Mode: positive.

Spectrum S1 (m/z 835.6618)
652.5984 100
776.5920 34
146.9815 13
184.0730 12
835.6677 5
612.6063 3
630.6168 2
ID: Probably SM 42:2;O2, C47H93N2O6P, as [M+Na]+. This scan alone may not settle the call. RT = 62.0 min.
Peaks: 835.6677 = precursor | 776.5920 = C44H84NNaO6P+ (C3H9N lost)

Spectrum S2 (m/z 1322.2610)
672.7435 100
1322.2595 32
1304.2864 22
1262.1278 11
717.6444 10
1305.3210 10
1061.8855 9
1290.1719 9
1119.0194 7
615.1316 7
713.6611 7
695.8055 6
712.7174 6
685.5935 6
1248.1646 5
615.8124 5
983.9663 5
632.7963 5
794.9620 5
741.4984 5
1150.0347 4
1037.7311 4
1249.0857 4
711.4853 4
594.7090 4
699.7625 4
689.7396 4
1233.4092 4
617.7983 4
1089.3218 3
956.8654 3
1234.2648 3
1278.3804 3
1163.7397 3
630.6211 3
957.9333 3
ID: Ion formula probably C84H166N2NaO6+. Another ion of the same compound would help confirm this. Much of the strong signal is not assigned to this ion. RT = 66.0 min

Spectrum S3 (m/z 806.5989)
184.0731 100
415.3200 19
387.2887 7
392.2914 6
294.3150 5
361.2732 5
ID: Ion formula probably C47H85NO7P+. RT = 62.1 min.
Peaks: 415.3200 = C27H43O3+ | 387.2887 = C25H39O3+ | 361.2732 = C23H37O3+ | 294.3150 = C20H40N+ | 184.0731 = C5H15NO4P+

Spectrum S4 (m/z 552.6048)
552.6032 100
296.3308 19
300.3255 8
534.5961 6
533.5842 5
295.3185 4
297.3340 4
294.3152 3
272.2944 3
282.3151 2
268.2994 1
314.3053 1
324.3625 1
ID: Formula candidates: C37H78NO+, score 0.78. If right, neutral C37H77NO, [M+H]+. Assuming C37H78NO+: fragment formulas: 534.5961 C37H76N+, 300.3255 C19H42NO+, 296.3308 C20H42N+, 294.3152 C20H40N+, 282.3151 C19H40N+, 272.2944 C17H38NO+, 268.2994 C18H38N+. Neutral losses: H2O to 534.5961. RT = 66.9 min

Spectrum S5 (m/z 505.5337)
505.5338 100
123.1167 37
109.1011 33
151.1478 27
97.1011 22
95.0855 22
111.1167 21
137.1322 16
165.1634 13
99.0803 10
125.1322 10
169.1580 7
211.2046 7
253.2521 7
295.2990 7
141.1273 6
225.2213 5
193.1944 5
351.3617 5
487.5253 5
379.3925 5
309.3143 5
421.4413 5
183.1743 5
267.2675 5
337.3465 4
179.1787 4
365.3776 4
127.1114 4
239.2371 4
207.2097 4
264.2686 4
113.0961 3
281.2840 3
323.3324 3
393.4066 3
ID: Ion C35H69O+, likely [M+H]+ of C35H68O; structure open. RT = 65.7 min.
Peaks: 505.5338 = precursor | 487.5253 = C35H67+ (H2O lost) | 421.4413 = C29H57O+ (C6H12 lost) | 393.4066 = C27H53O+ | 379.3925 = C26H51O+ | 365.3776 = C25H49O+ | 351.3617 = C24H47O+ | 337.3465 = C23H45O+ | 323.3324 = C22H43O+ | 309.3143 = C21H41O+ | 295.2990 = C20H39O+ | 281.2840 = C19H37O+ | 267.2675 = C18H35O+ | 253.2521 = C17H33O+ | 239.2371 = C16H31O+ | 225.2213 = C15H29O+ | 211.2046 = C14H27O+ | 207.2097 = C15H27+ | 193.1944 = C14H25+ | 183.1743 = C12H23O+ | 179.1787 = C13H23+ | 169.1580 = C11H21O+ | 165.1634 = C12H21+ | 151.1478 = C11H19+ | 141.1273 = C9H17O+ | 137.1322 = C10H17+ | 127.1114 = C8H15O+ | 125.1322 = C9H17+ | 123.1167 = C9H15+ | 113.0961 = C7H13O+ | 111.1167 = C8H15+ | 109.1011 = C8H13+ | 99.0803 = C6H11O+ | 97.1011 = C7H13+ | 95.0855 = C7H11+
Structure candidates for C35H68O [M+H]+, most likely first: pentatriacont-26-en-2-one, CCCCCCCCC=CCCCCCCCCCCCCCCCCCCCCCCCC(C)=O (7%) | pentatriacont-9-en-18-one, CCCCCCCCC=CCCCCCCCC(=O)CCCCCCCCCCCCCCCCC (6%) | other (87%)

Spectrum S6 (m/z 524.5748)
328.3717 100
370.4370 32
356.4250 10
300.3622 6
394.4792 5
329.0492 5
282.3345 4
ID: Composition C35H74NO+; not identified further. This scan alone may not settle the call. RT = 72.0 min

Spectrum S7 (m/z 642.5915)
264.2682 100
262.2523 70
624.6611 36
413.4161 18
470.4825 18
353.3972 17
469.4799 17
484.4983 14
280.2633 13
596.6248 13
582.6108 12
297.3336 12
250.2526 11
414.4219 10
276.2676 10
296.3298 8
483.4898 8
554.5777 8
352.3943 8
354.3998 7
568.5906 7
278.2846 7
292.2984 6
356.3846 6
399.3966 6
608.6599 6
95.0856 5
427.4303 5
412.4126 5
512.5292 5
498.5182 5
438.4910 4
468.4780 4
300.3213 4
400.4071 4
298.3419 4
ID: Ion formula probably C39H78NO5+. What was isolated is the M+2 isotope of that ion. RT = 64.2 min

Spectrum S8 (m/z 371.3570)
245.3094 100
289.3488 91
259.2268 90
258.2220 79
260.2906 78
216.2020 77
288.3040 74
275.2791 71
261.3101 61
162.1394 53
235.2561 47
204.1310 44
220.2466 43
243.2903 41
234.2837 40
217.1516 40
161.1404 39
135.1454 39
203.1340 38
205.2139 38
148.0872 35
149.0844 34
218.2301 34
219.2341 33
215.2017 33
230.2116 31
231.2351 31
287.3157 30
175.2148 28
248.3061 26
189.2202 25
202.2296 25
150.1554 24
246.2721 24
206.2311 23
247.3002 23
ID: Ion formula probably C27H45+. What was isolated is the M+2 isotope of that ion. RT = 71.9 min

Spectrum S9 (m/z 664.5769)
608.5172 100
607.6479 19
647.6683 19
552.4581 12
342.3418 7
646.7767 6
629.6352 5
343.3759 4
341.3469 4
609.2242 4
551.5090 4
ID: Reads as inorganic or metal-containing ion. This scan alone may not settle the call. RT = 62.7 min

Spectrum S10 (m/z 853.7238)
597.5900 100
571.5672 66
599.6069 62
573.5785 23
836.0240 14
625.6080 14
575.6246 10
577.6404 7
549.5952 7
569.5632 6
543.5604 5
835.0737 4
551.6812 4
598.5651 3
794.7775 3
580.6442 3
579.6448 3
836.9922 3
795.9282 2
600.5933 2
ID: Ion C53H98NaO6+, likely [M+Na]+ of C53H98O6; structure open. Likely class: Glycerolipids. This scan alone may not settle the call. RT = 70.5 min.
Peaks: 625.6080 = C40H81O4+ | 571.5672 = C36H75O4+ | 549.5952 = C38H77O+

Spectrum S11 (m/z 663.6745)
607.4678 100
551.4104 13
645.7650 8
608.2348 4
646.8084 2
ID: Ion formula probably C43H87N2O2+. Another ion of the same compound would help confirm this. Much of the strong signal is not assigned to this ion. RT = 66.8 min

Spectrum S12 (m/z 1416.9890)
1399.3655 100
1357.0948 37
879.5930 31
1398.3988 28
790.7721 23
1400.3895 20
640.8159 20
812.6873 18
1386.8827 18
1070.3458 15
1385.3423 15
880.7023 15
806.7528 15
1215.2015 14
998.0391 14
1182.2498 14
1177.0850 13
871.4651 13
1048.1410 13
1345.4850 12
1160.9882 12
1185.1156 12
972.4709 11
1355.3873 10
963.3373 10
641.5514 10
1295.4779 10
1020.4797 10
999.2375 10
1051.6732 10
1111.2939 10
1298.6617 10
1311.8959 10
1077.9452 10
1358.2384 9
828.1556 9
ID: Ion formula probably C77H144NO17P2+. This scan alone may not settle the call. Much of the strong signal is not assigned to this ion. RT = 65.3 min

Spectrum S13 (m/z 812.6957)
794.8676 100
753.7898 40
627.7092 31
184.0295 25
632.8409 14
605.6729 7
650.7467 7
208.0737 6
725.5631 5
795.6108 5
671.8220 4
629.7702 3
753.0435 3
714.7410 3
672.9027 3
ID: Ion formula probably C48H94NO8+. Another ion of the same compound would help confirm this. Much of the strong signal is not assigned to this ion. RT = 63.8 min

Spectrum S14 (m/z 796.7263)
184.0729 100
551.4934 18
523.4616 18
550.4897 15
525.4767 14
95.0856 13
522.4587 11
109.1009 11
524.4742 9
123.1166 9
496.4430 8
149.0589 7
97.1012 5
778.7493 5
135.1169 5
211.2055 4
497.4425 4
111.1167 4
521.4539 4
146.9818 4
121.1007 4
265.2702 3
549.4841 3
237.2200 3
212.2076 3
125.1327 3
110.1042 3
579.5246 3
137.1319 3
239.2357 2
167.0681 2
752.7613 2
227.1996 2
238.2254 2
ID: Fragments with one fitting formula: 97.1012 C7H13+, 95.0856 C7H11+. RT = 69.6 min

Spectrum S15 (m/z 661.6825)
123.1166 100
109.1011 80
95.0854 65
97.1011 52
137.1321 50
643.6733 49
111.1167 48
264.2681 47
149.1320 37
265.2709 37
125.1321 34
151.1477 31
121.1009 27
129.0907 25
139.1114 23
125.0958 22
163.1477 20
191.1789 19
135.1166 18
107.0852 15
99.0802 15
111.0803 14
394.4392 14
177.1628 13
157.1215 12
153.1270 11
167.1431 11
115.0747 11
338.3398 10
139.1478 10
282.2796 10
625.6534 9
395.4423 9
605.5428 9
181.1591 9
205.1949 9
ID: Formula candidates: C45H89O2+, score 0.89. If right, neutral C45H88O2, [M+H]+. Assuming C45H89O2+: assigned ions: 643.6733 C45H87O+, 205.1949 C15H25+, 191.1789 C14H23+, 181.1591 C12H21O+, 177.1628 C13H21+, 167.1431 C11H19O+, 163.1477 C12H19+, 157.1215 C9H17O2+, 153.1270 C10H17O+, 151.1477 C11H19+, 149.1320 C11H17+, 139.1478 C10H19+, 139.1114 C9H15O+, 137.1321 C10H17+, 135.1166 C10H15+, 129.0907 C7H13O2+, 125.1321 C9H17+, 125.0958 C8H13O+, 123.1166 C9H15+, 121.1009 C9H13+, 115.0747 C6H11O2+, 111.1167 C8H15+, 111.0803 C7H11O+, 109.1011 C8H13+, 107.0852 C8H11+, 99.0802 C6H11O+, 97.1011 C7H13+, 95.0854 C7H11+. Neutral losses: H2O to 643.6733. RT = 68.3 min

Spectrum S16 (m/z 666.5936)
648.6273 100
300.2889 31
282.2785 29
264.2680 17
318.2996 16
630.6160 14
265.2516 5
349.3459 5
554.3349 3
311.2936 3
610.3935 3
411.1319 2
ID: Ion formula probably C41H80NO5+. RT = 63.4 min

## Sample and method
Sample origin: Homo sapiens
Instrument: LTQ Orbitrap Velos
Preparation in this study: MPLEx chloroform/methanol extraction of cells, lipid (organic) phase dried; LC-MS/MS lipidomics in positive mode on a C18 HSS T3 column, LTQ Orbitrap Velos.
Treatment: mock infection (control)
Material: primary lung fibroblasts
Time: 24 h
Method: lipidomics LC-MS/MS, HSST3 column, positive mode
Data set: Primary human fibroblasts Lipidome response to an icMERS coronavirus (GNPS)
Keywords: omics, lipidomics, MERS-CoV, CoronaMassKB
